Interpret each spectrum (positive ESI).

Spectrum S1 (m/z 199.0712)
73.029 (6%)[C3H5O2+]  74.097 (20%)  85.028 (12%)[C4H5O2+]  95.061 (4%)[C5H7N2+]  97.028 (13%)[C5H5O2+]  98.975 (10%)  100.076 (6%)[C5H10NO+ loss of C3HNO3]  108.044 (9%)[C6H6NO+ loss of C2H5NO3]  116.986 (12%)  119.018 (8%)  125.071 (62%)[C6H9N2O+ loss of C2H2O3]  128.023 (4%)  134.996 (18%)  136.021 (5%)  146.996 (6%)  150.992 (6%)  158.997 (4%)  169.061 (100%)[C7H9N2O3+ loss of CH2O]  171.076 (44%)[C7H11N2O3+ loss of CO]  177.007 (4%)  193.002 (11%)  199.071 (42%)[precursor]
What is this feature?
Tentative composition C8H11N2O4+. (p = 0.53). RT = 95 s

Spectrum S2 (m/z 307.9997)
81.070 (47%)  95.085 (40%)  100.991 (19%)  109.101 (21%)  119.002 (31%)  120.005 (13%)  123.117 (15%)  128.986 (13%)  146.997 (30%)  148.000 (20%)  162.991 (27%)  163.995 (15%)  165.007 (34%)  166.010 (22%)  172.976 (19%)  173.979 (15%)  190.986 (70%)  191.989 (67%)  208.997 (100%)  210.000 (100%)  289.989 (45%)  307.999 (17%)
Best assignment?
Neutral losses: H2O to 289.989. Fragments with one fitting formula: 95.085 C7H11+, 81.070 C6H9+. RT = 151 s

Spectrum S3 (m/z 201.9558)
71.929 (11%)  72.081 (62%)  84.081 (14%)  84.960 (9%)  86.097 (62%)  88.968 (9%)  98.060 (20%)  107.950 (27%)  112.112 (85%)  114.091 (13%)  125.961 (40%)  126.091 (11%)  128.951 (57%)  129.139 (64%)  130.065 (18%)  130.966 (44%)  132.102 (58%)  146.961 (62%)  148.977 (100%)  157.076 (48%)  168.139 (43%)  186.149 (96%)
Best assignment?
Unassigned. RT = 197 s

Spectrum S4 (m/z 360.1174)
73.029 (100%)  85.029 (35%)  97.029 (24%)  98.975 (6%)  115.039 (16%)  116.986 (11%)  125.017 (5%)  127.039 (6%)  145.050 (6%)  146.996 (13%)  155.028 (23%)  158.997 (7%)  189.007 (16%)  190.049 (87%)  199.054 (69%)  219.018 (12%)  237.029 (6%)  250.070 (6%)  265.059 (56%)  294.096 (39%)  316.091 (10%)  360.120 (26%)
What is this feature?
Fragments with one fitting formula: 127.039 C6H7O3+, 115.039 C5H7O3+, 97.029 C5H5O2+, 85.029 C4H5O2+, 73.029 C3H5O2+. RT = 223 s

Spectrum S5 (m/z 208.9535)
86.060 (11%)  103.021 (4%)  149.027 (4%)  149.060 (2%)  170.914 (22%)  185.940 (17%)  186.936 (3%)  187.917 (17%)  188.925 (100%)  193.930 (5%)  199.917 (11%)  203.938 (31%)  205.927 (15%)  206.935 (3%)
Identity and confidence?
Reads as inorganic or metal-containing ion. (p = 0.65). RT = 320 s

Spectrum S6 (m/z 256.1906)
72.081 (70%)[C4H10N+]  73.084 (23%)  79.054 (7%)[C6H7+]  81.070 (9%)[C6H9+]  84.081 (48%)[C5H10N+]  91.054 (3%)[C7H7+]  93.070 (8%)[C7H9+]  95.086 (18%)[C7H11+]  107.086 (4%)[C8H11+]  109.101 (5%)[C8H13+]  111.044 (3%)  119.086 (5%)[C9H11+]  127.112 (5%)[C8H15O+]  128.115 (3%)  133.101 (3%)[C10H13+]  167.052 (4%)  184.170 (35%)[C11H22NO+ loss of C3H4O2]  185.173 (75%)  210.185 (4%)[C13H24NO+ loss of CH2O2]  220.170 (4%)[C14H22NO+ loss of 2 H2O]  238.180 (12%)[C14H24NO2+ loss of H2O]  256.191 (100%)[precursor]
Annotation?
Composition C14H26NO3+; not identified further. (p = 0.94). RT = 469 s

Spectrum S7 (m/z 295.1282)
71.013 (7%)[C3H3O2+]  73.029 (100%)[C3H5O2+]  81.034 (3%)  84.045 (18%)[C4H6NO+]  85.029 (65%)[C4H5O2+]  87.044 (6%)[C4H7O2+]  91.039 (3%)  97.028 (73%)[C5H5O2+]  103.054 (3%)  109.029 (4%)[C6H5O2+]  115.039 (67%)[C5H7O3+]  120.081 (68%)[C8H10N+]  127.039 (15%)[C6H7O3+]  130.050 (4%)  131.049 (4%)  133.049 (11%)[C5H9O4+]  145.050 (14%)[C6H9O4+]  166.086 (32%)[C9H12NO2+]  186.091 (6%)[C12H12NO+]  221.060 (10%)  232.097 (5%)[C13H14NO3+ loss of CH5NO2]  249.055 (7%)
Which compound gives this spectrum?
Tentatively Glutamylphenylalanine, NC(CCC(=O)NC(Cc1ccccc1)C(=O)O)C(=O)O (C14H18N2O5, [M+H]+). Class: Carboxylic acids and derivatives. (p = 0.56). RT = 491 s.
Chance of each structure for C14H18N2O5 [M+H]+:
  Glutamylphenylalanine, NC(CCC(=O)NC(Cc1ccccc1)C(=O)O)C(=O)O (0.56)
  NC(=O)CCC(NC(Cc1ccccc1)C(=O)O)C(=O)O (0.05)
  something else (0.39)

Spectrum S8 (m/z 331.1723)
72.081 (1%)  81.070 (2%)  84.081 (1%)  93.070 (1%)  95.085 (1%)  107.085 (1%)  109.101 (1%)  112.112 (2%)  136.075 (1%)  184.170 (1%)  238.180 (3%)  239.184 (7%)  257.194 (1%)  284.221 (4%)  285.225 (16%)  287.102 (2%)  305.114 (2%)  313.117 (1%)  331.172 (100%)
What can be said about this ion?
Fragments with one fitting formula: 112.112 C7H14N+, 95.085 C7H11+, 84.081 C5H10N+, 81.070 C6H9+, 72.081 C4H10N+. RT = 547 s

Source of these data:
Species: Solanum lycopersicum
MS platform: Q Exactive
Extract: methanol-water (1:1)
Method: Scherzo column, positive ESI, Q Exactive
Material: Seedling
Time: 24h
Dataset: Tomato Endophyte Positive Mode
Repository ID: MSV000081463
